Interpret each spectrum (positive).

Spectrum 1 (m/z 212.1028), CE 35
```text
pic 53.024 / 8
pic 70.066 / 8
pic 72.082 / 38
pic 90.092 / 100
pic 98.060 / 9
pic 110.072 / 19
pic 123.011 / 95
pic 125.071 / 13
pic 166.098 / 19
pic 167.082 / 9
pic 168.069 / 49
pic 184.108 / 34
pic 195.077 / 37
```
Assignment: Neutral losses: NH3 to 195.077, CO to 184.108. Small ions: 166.098 C8H12N3O+, 125.071 C6H9N2O+, 110.072 C5H8N3+, 98.060 C5H8NO+, 90.092 C4H12NO+, 72.082 C4H10N+, 70.066 C4H8N+. Often a marker: 110.072 (histidine immonium); isomers are possible. No formula scored well. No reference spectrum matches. The spectrum may be mixed. Elutes at 279 s.

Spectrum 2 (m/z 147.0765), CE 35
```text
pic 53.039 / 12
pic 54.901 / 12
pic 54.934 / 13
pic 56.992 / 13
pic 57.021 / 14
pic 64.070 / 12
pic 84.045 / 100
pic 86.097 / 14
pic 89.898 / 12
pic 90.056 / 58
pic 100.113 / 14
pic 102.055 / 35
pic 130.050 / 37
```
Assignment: Ion C5H11N2O3+, likely [M+H]+ of C5H10N2O3; structure open. Class: Carboxylic acids and derivatives. Elutes at 284 s.
Structure candidates for C5H10N2O3 [M+H]+, most likely first: 0.07 Glycyl-Alanine, CC(NC(=O)CN)C(=O)O | 0.05 Glutamine, NC(=O)CCC(N)C(=O)O | 0.88 other
Annotated peaks: 130.050 C5H8NO3+ | 102.055 C4H8NO2+ | 90.056 C3H8NO2+ | 84.045 C4H6NO+ | 53.039 C4H5+

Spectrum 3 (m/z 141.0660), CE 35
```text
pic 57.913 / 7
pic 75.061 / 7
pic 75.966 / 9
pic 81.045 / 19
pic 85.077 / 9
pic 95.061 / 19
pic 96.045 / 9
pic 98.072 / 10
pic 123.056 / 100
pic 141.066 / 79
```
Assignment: Tentatively imidazole propionate, O=C(O)CCc1c[nH]cn1 (C6H8N2O2, [M+H]+). Class: Azoles. Elutes at 263 s.
Structure candidates for C6H8N2O2 [M+H]+, most likely first: 0.51 imidazole propionate, O=C(O)CCc1c[nH]cn1 | 0.05 2-(1,2-dihydropyrazin-2-yl)acetic acid, O=C(O)CC1C=NC=CN1 | 0.44 other
Annotated peaks: 141.066 C6H9N2O2+ precursor | 123.056 C6H7N2O+ | 96.045 C5H6NO+ | 95.061 C5H7N2+ | 85.077 C4H9N2+ | 81.045 C4H5N2+

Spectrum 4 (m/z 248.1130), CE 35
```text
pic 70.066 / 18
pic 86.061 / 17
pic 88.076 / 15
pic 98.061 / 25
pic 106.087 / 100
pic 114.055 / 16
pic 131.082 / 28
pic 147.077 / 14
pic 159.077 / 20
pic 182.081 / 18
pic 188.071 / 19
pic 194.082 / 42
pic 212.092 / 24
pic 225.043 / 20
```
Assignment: Best ion formula, uncertain: C10H18NO6+. The spectrum may be mixed. Elutes at 269 s.
Annotated peaks: 212.092 C10H14NO4+ | 194.082 C10H12NO3+ | 182.081 C9H12NO3+ | 114.055 C5H8NO2+ | 106.087 C4H12NO2+ | 98.061 C5H8NO+ | 88.076 C4H10NO+ | 86.061 C4H8NO+ | 70.066 C4H8N+

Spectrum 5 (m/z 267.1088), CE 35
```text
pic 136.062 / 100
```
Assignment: Best ion formula, uncertain: C11H15N4O4+. This ion alone may not settle the call. Elutes at 274 s.
Annotated peaks: 136.062 C4H10NO4+

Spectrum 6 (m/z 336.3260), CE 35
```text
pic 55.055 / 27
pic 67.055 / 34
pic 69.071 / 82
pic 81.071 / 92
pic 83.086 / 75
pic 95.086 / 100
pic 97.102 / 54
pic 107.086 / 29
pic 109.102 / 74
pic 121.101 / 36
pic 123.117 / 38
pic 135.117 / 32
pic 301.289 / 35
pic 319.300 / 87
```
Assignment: A weak lead: FA 22:2 amide, C22H41NO, [M+H]+. Elutes at 289 s.
Annotated peaks: 301.289 C22H37+ | 135.117 C10H15+ | 123.117 C9H15+ | 121.101 C9H13+ | 109.102 C8H13+ | 107.086 C8H11+ | 97.102 C7H13+ | 95.086 C7H11+ | 83.086 C6H11+ | 81.071 C6H9+ | 69.071 C5H9+ | 67.055 C5H7+ | 55.055 C4H7+

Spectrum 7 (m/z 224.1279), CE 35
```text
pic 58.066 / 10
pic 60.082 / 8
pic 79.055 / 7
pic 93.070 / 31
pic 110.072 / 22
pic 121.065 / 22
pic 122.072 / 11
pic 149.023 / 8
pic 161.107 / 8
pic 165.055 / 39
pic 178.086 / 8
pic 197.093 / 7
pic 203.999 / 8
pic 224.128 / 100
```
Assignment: Best ion formula, uncertain: C12H18NO3+. Elutes at 288 s.
Annotated peaks: 224.128 C12H18NO3+ precursor | 178.086 C10H12NO2+ | 165.055 C9H9O3+ | 121.065 C8H9O+ | 93.070 C7H9+ | 79.055 C6H7+ | 60.082 C3H10N+ | 58.066 C3H8N+

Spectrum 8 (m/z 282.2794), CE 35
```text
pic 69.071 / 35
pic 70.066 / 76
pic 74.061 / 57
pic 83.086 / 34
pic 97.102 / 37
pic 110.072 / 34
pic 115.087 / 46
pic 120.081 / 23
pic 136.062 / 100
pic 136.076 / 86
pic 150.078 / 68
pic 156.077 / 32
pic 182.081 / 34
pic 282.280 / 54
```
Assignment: Best ion formula, uncertain: C18H36NO+. Elutes at 263 s.

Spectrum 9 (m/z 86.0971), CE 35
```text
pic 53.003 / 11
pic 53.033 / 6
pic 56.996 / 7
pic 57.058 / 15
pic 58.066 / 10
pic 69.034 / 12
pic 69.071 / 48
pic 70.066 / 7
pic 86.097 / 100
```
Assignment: Neutral losses: NH3 to 69.071, C2H4 to 58.066. Small ions: 70.066 C4H8N+, 69.071 C5H9+. Often a marker: 70.066 (proline immonium); isomers are possible. No formula scored well. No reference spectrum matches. Elutes at 272 s.

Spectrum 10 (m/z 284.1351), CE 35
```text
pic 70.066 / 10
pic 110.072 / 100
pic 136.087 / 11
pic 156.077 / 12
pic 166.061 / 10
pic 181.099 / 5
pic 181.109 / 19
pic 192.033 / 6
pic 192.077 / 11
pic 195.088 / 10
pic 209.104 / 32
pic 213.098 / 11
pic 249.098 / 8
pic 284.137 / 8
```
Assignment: [M+H]+ of C11H17N5O4; a weak lead is CC(N)C(=O)NC(Cc1cnc[nH]1)C(=O)NCC(=O)O or something close to it. Class: Polypeptides. Elutes at 282 s.
Structure candidates for C11H17N5O4 [M+H]+, most likely first: 0.62 CC(N)C(=O)NC(Cc1cnc[nH]1)C(=O)NCC(=O)O | 0.38 other
Annotated peaks: 284.137 C11H18N5O4+ precursor | 249.098 C11H13N4O3+ | 213.098 C8H13N4O3+ | 209.104 C9H13N4O2+ | 195.088 C8H11N4O2+ | 192.077 C9H10N3O2+ | 181.109 C8H13N4O+ | 181.099 C9H13N2O2+ | 166.061 C7H8N3O2+ | 156.077 C6H10N3O2+ | 136.087 C7H10N3+ | 110.072 C5H8N3+ | 70.066 C4H8N+

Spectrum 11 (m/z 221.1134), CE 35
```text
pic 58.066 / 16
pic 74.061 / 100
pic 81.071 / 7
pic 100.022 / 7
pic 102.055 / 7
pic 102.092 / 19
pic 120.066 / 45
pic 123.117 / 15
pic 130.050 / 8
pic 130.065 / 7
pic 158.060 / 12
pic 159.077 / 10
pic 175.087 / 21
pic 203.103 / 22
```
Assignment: [M+H]+ of C8H16N2O5; probably threonyl-threonine, CC(O)C(N)C(=O)NC(C(=O)O)C(C)O or a near isomer. Elutes at 268 s.
Structure candidates for C8H16N2O5 [M+H]+, most likely first: 0.70 threonyl-threonine, CC(O)C(N)C(=O)NC(C(=O)O)C(C)O | 0.30 other
Annotated peaks: 203.103 C8H15N2O4+ | 159.077 C6H11N2O3+ | 130.050 C5H8NO3+ | 120.066 C4H10NO3+ | 102.092 C5H12NO+ | 102.055 C4H8NO2+ | 81.071 C6H9+ | 74.061 C3H8NO+ | 58.066 C3H8N+

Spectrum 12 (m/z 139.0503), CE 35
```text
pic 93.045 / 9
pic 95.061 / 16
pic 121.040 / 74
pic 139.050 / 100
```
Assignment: [M+H]+ of C6H6N2O2; probably Urocanic acid, O=C(O)C=Cc1cnc[nH]1 or a near isomer. Class: Azoles. Elutes at 290 s.
Structure candidates for C6H6N2O2 [M+H]+, most likely first: 0.40 Urocanic acid, O=C(O)C=Cc1cnc[nH]1 | 0.60 other
Annotated peaks: 139.050 C6H7N2O2+ precursor | 121.040 C6H5N2O+ | 95.061 C5H7N2+ | 93.045 C5H5N2+

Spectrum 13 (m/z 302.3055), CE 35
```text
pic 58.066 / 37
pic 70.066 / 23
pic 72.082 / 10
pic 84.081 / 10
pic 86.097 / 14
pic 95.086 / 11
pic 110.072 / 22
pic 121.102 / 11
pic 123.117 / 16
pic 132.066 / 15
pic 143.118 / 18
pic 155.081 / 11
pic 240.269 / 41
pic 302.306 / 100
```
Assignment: Ion C18H40NO2+, likely [M+H]+ of C18H39NO2; structure open. Elutes at 286 s.
Annotated peaks: 302.306 C18H40NO2+ precursor | 240.269 C16H34N+ | 123.117 C9H15+ | 121.102 C9H13+ | 95.086 C7H11+ | 86.097 C5H12N+ | 84.081 C5H10N+ | 72.082 C4H10N+ | 70.066 C4H8N+ | 58.066 C3H8N+

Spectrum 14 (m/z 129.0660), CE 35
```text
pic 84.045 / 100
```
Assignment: The ion is C5H9N2O2+. Elutes at 274 s.
Structure candidates, most likely first: 0.30 Glutamine, NC(=O)CCC(N)C(=O)O as [M+H-H2O]+ | 0.06 pyroglutamine, NC1CCC(=O)NC1=O as [M+H]+ | 0.64 other
Annotated peaks: 84.045 C4H6NO+

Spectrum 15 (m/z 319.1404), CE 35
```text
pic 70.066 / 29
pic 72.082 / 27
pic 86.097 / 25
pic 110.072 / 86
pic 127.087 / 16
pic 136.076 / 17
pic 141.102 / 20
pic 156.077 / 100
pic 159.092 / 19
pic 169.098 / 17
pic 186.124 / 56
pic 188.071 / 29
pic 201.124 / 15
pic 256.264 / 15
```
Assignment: [M+H]+ of C15H18N4O4; a weak lead is YH dipeptide, NC(Cc1ccc(O)cc1)C(=O)NC(Cc1cnc[nH]1)C(=O)O or something close to it. Class: Carboxylic acids and derivatives. The spectrum may be mixed. Elutes at 261 s.
Structure candidates for C15H18N4O4 [M+H]+, most likely first: 0.26 YH dipeptide, NC(Cc1ccc(O)cc1)C(=O)NC(Cc1cnc[nH]1)C(=O)O | 0.74 other
Annotated peaks: 188.071 C11H10NO2+ | 169.098 C8H13N2O2+ | 159.092 C10H11N2+ | 156.077 C6H10N3O2+ | 141.102 C7H13N2O+ | 136.076 C8H10NO+ | 127.087 C6H11N2O+ | 110.072 C5H8N3+ | 86.097 C5H12N+ | 72.082 C4H10N+ | 70.066 C4H8N+

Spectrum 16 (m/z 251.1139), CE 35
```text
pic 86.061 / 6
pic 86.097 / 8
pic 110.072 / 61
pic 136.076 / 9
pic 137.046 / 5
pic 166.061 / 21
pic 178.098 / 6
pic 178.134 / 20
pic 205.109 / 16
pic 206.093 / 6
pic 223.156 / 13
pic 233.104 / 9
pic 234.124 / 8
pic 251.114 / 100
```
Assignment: Ion C11H15N4O3+, likely [M+H]+ of C11H14N4O3; structure open. Class: Carboxylic acids and derivatives. Elutes at 269 s.
Annotated peaks: 251.114 C11H15N4O3+ precursor | 233.104 C11H13N4O2+ | 206.093 C10H12N3O2+ | 205.109 C10H13N4O+ | 178.098 C9H12N3O+ | 166.061 C7H8N3O2+ | 137.046 C5H5N4O+ | 136.076 C8H10NO+ | 110.072 C5H8N3+ | 86.097 C5H12N+ | 86.061 C4H8NO+

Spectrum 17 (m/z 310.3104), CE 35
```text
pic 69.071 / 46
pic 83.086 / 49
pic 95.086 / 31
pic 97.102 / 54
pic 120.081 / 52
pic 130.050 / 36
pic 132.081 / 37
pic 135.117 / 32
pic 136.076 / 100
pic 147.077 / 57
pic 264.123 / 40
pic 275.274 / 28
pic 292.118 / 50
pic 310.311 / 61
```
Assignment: Best ion formula, uncertain: C20H40NO+. Elutes at 262 s.
Annotated peaks: 310.311 C20H40NO+ precursor | 275.274 C20H35+ | 135.117 C10H15+ | 97.102 C7H13+ | 95.086 C7H11+ | 83.086 C6H11+ | 69.071 C5H9+

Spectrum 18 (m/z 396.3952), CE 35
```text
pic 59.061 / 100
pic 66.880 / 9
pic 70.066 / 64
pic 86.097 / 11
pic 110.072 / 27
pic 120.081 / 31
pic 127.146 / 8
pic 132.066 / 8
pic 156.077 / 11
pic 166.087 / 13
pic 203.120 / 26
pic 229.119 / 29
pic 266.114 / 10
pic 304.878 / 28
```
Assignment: Small ions: 156.077 C6H10N3O2+, 132.066 C5H10NO3+, 120.081 C8H10N+, 110.072 C5H8N3+, 86.097 C5H12N+, 70.066 C4H8N+. Often a marker: 120.081 (phenylalanine immonium), 110.072 (histidine immonium), 70.066 (proline immonium); isomers are possible. No formula scored well. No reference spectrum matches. Elutes at 275 s.

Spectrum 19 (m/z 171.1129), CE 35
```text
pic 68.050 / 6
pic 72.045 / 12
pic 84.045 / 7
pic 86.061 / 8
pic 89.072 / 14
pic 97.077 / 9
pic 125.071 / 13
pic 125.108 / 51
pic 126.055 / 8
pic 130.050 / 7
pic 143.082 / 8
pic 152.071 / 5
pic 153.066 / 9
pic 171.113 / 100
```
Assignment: Ion C8H15N2O2+, likely [M+H]+ of C8H14N2O2; structure open. The spectrum may be mixed. Elutes at 270 s.
Annotated peaks: 171.113 C8H15N2O2+ precursor | 143.082 C6H11N2O2+ | 126.055 C6H8NO2+ | 125.108 C7H13N2+ | 125.071 C6H9N2O+ | 97.077 C5H9N2+ | 89.072 C3H9N2O+ | 86.061 C4H8NO+ | 84.045 C4H6NO+ | 72.045 C3H6NO+ | 68.050 C4H6N+

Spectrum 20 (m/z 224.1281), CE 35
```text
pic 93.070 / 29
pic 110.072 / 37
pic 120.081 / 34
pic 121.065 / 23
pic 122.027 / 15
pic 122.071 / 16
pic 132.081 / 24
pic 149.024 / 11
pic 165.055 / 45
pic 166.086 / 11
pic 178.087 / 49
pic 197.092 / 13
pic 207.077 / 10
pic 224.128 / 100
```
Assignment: Best ion formula, uncertain: C12H18NO3+. Elutes at 263 s.
Annotated peaks: 224.128 C12H18NO3+ precursor | 178.087 C10H12NO2+ | 166.086 C9H12NO2+ | 165.055 C9H9O3+ | 132.081 C9H10N+ | 121.065 C8H9O+ | 120.081 C8H10N+ | 93.070 C7H9+

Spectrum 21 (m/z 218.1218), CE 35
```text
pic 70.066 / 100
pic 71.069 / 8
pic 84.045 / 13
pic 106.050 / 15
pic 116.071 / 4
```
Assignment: [M+H]+ of C9H16N2O4; a weak lead is prolylthreonine, CC(O)C(NC(=O)C1CCCN1)C(=O)O or something close to it. What was isolated is the M+1 isotope of that ion. The spectrum may be mixed. Elutes at 283 s.

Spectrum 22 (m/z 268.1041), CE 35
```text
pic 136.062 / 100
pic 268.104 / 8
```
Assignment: [M+H]+ of C10H13N5O4, probably Adenosine, Nc1ncnc2c1ncn2C1OC(CO)C(O)C1O. Elutes at 282 s.
Structure candidates for C10H13N5O4 [M+H]+, most likely first: 0.78 Adenosine, Nc1ncnc2c1ncn2C1OC(CO)C(O)C1O | 0.22 other
Annotated peaks: 268.104 C10H14N5O4+ precursor | 136.062 C5H6N5+ protonated adenine

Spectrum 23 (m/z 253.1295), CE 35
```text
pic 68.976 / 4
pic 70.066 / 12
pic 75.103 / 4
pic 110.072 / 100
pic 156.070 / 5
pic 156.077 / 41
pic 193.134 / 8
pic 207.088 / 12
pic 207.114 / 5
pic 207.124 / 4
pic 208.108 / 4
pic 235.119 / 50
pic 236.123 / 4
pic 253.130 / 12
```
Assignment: [M+H]+ of C11H16N4O3; a weak lead is Histidylproline, NC(Cc1c[nH]cn1)C(=O)N1CCCC1C(=O)O or something close to it. Elutes at 281 s.
Structure candidates for C11H16N4O3 [M+H]+, most likely first: 0.42 Histidylproline, NC(Cc1c[nH]cn1)C(=O)N1CCCC1C(=O)O | 0.03 Pro-His, O=C(O)C(Cc1cnc[nH]1)NC(=O)C1CCCN1 | 0.55 other
Annotated peaks: 253.130 C11H17N4O3+ precursor | 235.119 C11H15N4O2+ | 208.108 C10H14N3O2+ | 207.124 C10H15N4O+ | 207.088 C9H11N4O2+ | 156.077 C6H10N3O2+ | 110.072 C5H8N3+ | 70.066 C4H8N+

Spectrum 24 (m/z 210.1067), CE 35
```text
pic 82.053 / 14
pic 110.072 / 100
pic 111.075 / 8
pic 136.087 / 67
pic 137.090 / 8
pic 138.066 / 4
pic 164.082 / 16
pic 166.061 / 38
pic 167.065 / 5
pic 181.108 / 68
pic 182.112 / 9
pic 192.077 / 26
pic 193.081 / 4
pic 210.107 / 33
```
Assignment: Ion C9H13N4O2+, likely [M+H]+ of C9H12N4O2; structure open. Class: Carboxylic acids and derivatives. What was isolated is the M+1 isotope of that ion. Elutes at 290 s.

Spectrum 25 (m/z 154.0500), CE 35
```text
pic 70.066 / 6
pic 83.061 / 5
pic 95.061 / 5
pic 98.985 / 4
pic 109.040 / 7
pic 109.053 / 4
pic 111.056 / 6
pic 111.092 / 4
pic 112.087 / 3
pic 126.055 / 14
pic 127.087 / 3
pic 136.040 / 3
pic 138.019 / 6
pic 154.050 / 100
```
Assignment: Best ion formula, uncertain: C7H8NO3+. Elutes at 269 s.

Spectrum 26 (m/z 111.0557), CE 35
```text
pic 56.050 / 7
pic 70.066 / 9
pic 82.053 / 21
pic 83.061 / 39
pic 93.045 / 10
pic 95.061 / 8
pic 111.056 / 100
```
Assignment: Ion C5H7N2O+, likely [M+H]+ of C5H6N2O; structure open. Class: Azoles. Elutes at 288 s.
Structure candidates for C5H6N2O [M+H]+, most likely first: 0.39 Imidazole-4-acetaldehyde, O=CCc1c[nH]cn1 | 0.61 other
Annotated peaks: 111.056 C5H7N2O+ precursor | 93.045 C5H5N2+ | 83.061 C4H7N2+ | 56.050 C3H6N+

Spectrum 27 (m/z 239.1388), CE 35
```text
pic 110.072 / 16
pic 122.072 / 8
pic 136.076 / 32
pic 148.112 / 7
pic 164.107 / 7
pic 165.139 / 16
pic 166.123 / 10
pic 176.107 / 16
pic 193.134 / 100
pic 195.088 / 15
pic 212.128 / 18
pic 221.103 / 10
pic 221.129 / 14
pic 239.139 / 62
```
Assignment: [M+H]+ of C12H18N2O3; probably NCCCNC(Cc1ccc(O)cc1)C(=O)O or a near isomer. Elutes at 282 s.
Structure candidates for C12H18N2O3 [M+H]+, most likely first: 0.49 NCCCNC(Cc1ccc(O)cc1)C(=O)O | 0.51 other
Annotated peaks: 239.139 C12H19N2O3+ precursor | 221.129 C12H17N2O2+ | 212.128 C11H18NO3+ | 193.134 C11H17N2O+ | 176.107 C11H14NO+ | 166.123 C10H16NO+ | 165.139 C10H17N2+ | 164.107 C10H14NO+ | 148.112 C10H14N+ | 136.076 C8H10NO+

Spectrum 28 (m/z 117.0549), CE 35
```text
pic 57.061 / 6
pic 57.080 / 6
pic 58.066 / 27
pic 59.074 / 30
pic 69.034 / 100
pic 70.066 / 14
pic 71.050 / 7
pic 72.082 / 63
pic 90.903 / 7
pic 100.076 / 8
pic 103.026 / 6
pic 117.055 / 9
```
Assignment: Small ions: 69.034 C4H5O+. No formula scored well. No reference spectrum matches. Elutes at 280 s.

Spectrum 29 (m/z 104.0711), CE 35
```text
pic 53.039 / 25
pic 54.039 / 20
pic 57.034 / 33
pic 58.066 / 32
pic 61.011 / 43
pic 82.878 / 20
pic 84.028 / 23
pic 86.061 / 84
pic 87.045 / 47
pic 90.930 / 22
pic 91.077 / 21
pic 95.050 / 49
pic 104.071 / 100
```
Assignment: The ion is C4H10NO2+. A better scan would help confirm this. Elutes at 262 s.

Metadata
Organism: Bacteroides thetaiotaomicron
Mass spectrometer: Thermo Q-Exactive HF
Preparation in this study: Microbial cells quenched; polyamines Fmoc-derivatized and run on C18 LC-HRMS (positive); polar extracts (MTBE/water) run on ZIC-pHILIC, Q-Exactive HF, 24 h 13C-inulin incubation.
Material: microbial cells
Treatment: 13C-labelled inulin tracer
Time: 24 h
Method: HILIC-HRMS
Strain: ATCC 29148
Data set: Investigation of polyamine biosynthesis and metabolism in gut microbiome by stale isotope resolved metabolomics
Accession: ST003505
